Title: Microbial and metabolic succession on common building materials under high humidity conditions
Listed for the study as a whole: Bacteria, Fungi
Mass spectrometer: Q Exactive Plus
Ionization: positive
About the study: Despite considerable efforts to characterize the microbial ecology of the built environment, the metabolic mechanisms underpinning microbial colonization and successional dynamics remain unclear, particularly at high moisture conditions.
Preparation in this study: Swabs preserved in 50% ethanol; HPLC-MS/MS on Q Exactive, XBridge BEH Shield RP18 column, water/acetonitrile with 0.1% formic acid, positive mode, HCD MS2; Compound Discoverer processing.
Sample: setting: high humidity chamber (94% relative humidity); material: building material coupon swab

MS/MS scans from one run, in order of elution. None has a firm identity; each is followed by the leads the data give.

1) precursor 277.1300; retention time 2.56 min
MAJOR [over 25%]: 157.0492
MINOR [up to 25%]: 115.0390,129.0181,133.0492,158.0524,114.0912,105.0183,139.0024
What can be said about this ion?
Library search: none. No formula scored well. Low-mass fragments fit 115.0390 C5H7O3+, 105.0183 C3H5O4+.

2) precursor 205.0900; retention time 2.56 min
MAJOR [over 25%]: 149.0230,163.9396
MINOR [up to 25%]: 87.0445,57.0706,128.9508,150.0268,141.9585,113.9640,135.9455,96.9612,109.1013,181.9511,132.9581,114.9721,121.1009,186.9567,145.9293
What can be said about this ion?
Tentative composition C9H17O3S+. This spectrum alone may not be enough to confirm it. Much of the strong signal is not assigned to this ion.

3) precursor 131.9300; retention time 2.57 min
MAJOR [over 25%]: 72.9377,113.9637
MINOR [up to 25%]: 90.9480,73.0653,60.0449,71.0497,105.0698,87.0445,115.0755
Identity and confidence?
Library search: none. No formula scored well.

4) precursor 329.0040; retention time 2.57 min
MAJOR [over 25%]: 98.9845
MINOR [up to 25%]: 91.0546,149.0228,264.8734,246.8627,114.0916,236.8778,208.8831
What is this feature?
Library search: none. Ranked ion formulas (unconfirmed): C12H10O9P+, score 0.65. Assuming C12H10O9P+: main product ions: 149.0228 C8H5O3+, 98.9845 H4O4P+, 91.0546 C7H7+.

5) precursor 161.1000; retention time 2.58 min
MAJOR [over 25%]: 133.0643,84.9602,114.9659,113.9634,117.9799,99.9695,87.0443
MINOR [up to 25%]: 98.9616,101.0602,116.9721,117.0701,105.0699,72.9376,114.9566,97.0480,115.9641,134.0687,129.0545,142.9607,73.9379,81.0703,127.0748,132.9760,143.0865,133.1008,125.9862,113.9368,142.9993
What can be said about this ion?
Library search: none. No formula scored well.

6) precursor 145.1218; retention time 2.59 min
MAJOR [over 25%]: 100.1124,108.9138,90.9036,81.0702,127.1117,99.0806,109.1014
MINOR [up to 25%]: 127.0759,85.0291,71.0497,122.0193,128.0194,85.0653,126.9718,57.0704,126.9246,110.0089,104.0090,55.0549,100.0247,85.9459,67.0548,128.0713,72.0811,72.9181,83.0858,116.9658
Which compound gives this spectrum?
C8H17O2+; most likely C8H16O2 as [M+H]+. No structure assigned. Much of the strong signal is not assigned to this ion.

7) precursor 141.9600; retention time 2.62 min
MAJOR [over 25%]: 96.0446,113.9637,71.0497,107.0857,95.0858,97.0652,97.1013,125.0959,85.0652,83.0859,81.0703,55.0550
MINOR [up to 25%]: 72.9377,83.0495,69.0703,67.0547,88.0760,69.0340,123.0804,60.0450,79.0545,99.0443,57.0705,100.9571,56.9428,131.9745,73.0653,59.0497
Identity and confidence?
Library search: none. No formula scored well.

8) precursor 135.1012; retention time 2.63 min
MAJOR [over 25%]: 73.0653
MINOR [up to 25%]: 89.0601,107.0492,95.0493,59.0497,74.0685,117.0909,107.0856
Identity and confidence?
Likely 2-(2-Ethoxyethoxy)ethanol, CCOCCOCCO (C6H14O3, [M+H]+). Class: Organooxygen compounds.
Annotated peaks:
- 89.0601 = C4H9O2+ loss of C2H6O
- 73.0653 = C4H9O+ loss of C2H6O2
- 59.0497 = C3H7O+ loss of C3H8O2
Ranked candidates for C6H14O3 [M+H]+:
- 2-(2-Ethoxyethoxy)ethanol, CCOCCOCCO (80%)
- other (20%)

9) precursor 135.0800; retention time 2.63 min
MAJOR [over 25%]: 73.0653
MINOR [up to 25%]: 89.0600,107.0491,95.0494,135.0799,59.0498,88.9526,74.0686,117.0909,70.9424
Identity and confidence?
Composition C9H11O+; not identified further.

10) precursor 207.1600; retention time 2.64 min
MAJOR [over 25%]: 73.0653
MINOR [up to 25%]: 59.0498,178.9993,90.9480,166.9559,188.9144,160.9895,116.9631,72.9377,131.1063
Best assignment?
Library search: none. No formula scored well. Low-mass fragments fit 73.0653 C4H9O+, 59.0498 C3H7O+.

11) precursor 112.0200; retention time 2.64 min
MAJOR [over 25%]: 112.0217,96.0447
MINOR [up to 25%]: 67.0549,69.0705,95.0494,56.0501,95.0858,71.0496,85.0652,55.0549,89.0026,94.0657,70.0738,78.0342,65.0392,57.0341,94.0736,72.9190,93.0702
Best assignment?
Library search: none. No formula scored well.

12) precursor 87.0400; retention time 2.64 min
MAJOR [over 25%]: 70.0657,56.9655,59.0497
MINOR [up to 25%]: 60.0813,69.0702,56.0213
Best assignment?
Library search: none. No formula scored well.

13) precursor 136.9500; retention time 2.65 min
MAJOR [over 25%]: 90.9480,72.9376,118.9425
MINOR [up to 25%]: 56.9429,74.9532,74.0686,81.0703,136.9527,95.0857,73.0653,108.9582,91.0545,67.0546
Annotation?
Likely inorganic or metal-containing ion.

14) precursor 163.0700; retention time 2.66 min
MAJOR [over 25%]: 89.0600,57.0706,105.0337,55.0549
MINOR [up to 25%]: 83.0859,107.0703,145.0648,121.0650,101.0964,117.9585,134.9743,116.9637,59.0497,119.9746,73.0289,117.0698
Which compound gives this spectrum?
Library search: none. No formula scored well. Low-mass fragments fit 107.0703 C4H11O3+, 89.0600 C4H9O2+. Possible markers: 89.0600 (polyethylene glycol unit).

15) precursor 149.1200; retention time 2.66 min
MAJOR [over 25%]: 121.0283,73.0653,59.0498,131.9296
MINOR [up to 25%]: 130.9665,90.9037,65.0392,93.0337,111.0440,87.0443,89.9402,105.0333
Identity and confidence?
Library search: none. No formula scored well.

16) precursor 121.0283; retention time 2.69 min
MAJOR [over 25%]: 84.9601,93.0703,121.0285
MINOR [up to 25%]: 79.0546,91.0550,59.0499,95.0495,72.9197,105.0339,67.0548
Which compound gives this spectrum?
Tentative composition C7H5O2+. This scan alone may not settle the call. Much of the strong signal is not assigned to this ion.

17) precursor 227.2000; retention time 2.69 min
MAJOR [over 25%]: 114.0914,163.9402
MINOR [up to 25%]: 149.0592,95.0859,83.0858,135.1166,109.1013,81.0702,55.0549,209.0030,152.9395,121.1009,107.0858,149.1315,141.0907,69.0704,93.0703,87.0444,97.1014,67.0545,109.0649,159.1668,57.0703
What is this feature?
C14H27O2+; most likely C14H26O2 as [M+H]+. No structure assigned. Much of the strong signal is not assigned to this ion.

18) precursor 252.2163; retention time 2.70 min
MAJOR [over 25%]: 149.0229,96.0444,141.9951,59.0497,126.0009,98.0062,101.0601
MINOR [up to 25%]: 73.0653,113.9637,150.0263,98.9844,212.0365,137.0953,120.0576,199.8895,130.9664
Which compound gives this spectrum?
Tentative composition C12H30NO4+. This spectrum alone may not be enough to confirm it. Much of the strong signal is not assigned to this ion.

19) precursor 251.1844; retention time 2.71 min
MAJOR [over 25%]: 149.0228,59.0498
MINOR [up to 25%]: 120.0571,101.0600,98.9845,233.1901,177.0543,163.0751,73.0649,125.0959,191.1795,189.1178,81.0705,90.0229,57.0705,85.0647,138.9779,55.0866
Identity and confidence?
Tentative composition C12H27O5+. This spectrum alone may not be enough to confirm it. Much of the strong signal is not assigned to this ion.
